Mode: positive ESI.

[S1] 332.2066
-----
57.0702 = 47 (C4H9+)
71.0857 = 37 (C5H11+)
81.0699 = 23 (C6H9+)
85.1012 = 29 (C6H13+)
95.0856 = 42 (C7H11+)
109.1011 = 21 (C8H13+)
113.0597 = 41 (C6H9O2+)
149.0593 = 32 (C9H9O2+)
288.1229 = 100
308.9001 = 54
-----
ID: Best ion formula, uncertain: C16H30NO6+. This scan alone may not settle the call. It comes off at 40 s.

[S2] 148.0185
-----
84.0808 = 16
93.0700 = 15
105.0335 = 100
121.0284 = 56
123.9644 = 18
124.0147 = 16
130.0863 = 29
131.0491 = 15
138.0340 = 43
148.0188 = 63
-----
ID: No formula scored well. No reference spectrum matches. It comes off at 41 s.

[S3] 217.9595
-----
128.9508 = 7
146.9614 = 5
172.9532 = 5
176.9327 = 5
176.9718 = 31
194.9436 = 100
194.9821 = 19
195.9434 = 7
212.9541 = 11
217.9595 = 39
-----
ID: Likely inorganic or metal-containing ion. It comes off at 42 s.

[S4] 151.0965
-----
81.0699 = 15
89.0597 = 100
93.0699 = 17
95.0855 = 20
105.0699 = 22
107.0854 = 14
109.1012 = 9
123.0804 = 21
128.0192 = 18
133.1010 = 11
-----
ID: Likely Triethylene glycol, OCCOCCOCCO (C6H14O4, [M+H]+). It comes off at 42 s.

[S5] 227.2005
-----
69.0700 = 45 (C5H9+)
81.0699 = 47 (C6H9+)
83.0855 = 46 (C6H11+)
90.9766 = 47
95.0855 = 63 (C7H11+)
100.1121 = 100
109.1012 = 52 (C8H13+)
185.9873 = 47
199.0196 = 49
227.2005 = 55 (C14H27O2+ precursor)
-----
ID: The ion is C14H27O2+. It comes off at 41 s.

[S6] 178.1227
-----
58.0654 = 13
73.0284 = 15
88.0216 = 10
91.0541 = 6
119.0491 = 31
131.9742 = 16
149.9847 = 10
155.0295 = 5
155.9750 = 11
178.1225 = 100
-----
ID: Best ion formula, uncertain: C11H16NO+. It comes off at 43 s.

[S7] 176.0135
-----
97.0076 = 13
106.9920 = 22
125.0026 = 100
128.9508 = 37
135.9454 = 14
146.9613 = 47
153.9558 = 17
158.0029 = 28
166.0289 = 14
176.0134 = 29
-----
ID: Precursor loses H2O to 158.0029. No formula scored well. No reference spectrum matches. It comes off at 43 s.

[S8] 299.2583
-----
57.0702 = 97 (C4H9+)
69.0700 = 72 (C5H9+)
71.0856 = 80 (C5H11+)
81.0700 = 74 (C6H9+)
83.0855 = 93 (C6H11+)
95.0856 = 100 (C7H11+)
97.1013 = 85 (C7H13+)
109.1013 = 84 (C8H13+)
111.1169 = 46 (C8H15+)
276.9002 = 50
-----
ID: Likely formula C18H34O3 ([M+H]+, ion C18H35O3+). Likely class: Fatty Acyls. It comes off at 42 s.
Chance of each structure for C18H34O3 [M+H]+: 9-Oxooctadecanoic acid, CCCCCCCCCC(=O)CCCCCCCC(=O)O 30%; 10-Oxooctadecanoic acid, CCCCCCCCC(=O)CCCCCCCCC(=O)O 5%; FA 18:1+1O, CCCCCCCCC1OC1CCCCCCCC(=O)O 4%; none of these 61%

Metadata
Acquired on: Q Exactive
Sample: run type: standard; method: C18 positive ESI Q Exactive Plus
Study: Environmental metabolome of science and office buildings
